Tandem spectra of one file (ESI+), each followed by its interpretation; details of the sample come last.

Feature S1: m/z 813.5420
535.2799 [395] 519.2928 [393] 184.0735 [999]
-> Reads as siloxane background ion. A better scan would help confirm this. (p = 0.93). It comes off at 605 s.

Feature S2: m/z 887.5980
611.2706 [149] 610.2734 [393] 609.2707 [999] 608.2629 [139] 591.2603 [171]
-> Reads as siloxane background ion. A better scan would help confirm this. (p = 0.93). It comes off at 644 s.

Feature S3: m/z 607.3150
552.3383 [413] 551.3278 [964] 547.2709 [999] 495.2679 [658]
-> Reads as siloxane background ion. A better scan would help confirm this. (p = 0.93). It comes off at 648 s.

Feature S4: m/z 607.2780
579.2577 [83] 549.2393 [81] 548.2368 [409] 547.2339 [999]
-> Reads as siloxane background ion. A better scan would help confirm this. (p = 0.93). It comes off at 557 s.

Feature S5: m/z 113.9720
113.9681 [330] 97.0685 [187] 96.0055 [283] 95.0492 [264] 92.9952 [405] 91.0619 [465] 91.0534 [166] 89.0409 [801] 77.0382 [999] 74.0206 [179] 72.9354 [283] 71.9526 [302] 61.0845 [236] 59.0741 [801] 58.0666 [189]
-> Reads as inorganic or metal-containing ion. A better scan would help confirm this. (p = 0.78). It comes off at 260 s.

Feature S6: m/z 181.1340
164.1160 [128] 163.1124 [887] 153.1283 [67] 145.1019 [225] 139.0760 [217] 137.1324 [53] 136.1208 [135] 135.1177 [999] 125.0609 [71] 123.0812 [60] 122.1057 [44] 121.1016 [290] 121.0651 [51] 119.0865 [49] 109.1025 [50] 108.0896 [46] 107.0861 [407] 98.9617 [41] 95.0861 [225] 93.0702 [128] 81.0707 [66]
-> Best ion formula, uncertain: C10H17N2O+. This ion alone may not settle the call. It comes off at 312 s.

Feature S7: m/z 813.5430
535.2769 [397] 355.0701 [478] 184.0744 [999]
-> Reads as siloxane background ion. A better scan would help confirm this. (p = 0.93). It comes off at 610 s.

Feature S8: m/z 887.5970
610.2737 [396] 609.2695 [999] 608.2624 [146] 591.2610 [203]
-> Reads as siloxane background ion. A better scan would help confirm this. (p = 0.93). It comes off at 641 s.

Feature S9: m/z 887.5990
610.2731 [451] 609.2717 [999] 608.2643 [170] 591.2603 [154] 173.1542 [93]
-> Reads as siloxane background ion. A better scan would help confirm this. (p = 0.93). It comes off at 649 s.

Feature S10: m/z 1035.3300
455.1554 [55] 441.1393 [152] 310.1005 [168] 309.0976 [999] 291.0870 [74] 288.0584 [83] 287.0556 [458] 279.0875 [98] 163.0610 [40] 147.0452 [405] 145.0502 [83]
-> Best ion formula, uncertain: C48H59O25+. (p = 0.65). It comes off at 219 s.
Peak formulas, by exact mass: 145.0502 C6H9O4+; 147.0452 C9H7O2+; 163.0610 C6H11O5+; 279.0875 C14H15O6+; 287.0556 C15H11O6+; 291.0870 C15H15O6+; 309.0976 C15H17O7+; 441.1393 C20H25O11+; 455.1554 C21H27O11+

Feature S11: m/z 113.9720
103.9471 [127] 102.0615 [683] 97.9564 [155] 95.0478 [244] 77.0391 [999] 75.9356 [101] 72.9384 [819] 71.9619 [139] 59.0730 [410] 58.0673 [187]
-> Reads as inorganic or metal-containing ion. A better scan would help confirm this. (p = 0.77). It comes off at 256 s.

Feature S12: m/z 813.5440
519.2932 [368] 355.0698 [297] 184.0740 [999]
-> Reads as siloxane background ion. A better scan would help confirm this. (p = 0.93). It comes off at 604 s.

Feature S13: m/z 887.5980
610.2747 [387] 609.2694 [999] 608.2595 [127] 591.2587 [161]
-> Reads as siloxane background ion. A better scan would help confirm this. (p = 0.93). It comes off at 645 s.

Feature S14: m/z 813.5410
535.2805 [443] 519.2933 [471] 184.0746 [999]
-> Reads as siloxane background ion. A better scan would help confirm this. (p = 0.93). It comes off at 607 s.

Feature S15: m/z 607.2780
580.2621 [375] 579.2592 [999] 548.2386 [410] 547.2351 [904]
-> Reads as siloxane background ion. A better scan would help confirm this. (p = 0.93). It comes off at 542 s.

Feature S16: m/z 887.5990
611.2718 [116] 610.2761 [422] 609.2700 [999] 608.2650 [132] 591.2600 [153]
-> Reads as siloxane background ion. A better scan would help confirm this. (p = 0.93). It comes off at 647 s.

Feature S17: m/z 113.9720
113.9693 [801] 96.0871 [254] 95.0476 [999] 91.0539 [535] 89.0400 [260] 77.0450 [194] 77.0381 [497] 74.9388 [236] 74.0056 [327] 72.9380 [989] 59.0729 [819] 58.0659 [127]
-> Reads as inorganic or metal-containing ion. A better scan would help confirm this. (p = 0.77). It comes off at 258 s.

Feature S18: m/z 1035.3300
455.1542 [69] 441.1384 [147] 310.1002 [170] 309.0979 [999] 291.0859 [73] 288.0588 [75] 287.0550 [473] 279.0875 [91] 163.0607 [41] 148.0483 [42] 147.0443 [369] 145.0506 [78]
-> Best ion formula, uncertain: C48H59O25+. (p = 0.65). It comes off at 220 s.
Peak formulas, by exact mass: 145.0506 C6H9O4+; 147.0443 C9H7O2+; 163.0607 C6H11O5+; 279.0875 C14H15O6+; 287.0550 C15H11O6+; 291.0859 C15H15O6+; 309.0979 C15H17O7+; 441.1384 C20H25O11+; 455.1542 C21H27O11+

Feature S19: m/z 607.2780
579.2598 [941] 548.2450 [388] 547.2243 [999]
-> Reads as siloxane background ion. A better scan would help confirm this. (p = 0.93). It comes off at 544 s.

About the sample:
Sample origin: Camellia sinensis
This injection: material: green tea
Data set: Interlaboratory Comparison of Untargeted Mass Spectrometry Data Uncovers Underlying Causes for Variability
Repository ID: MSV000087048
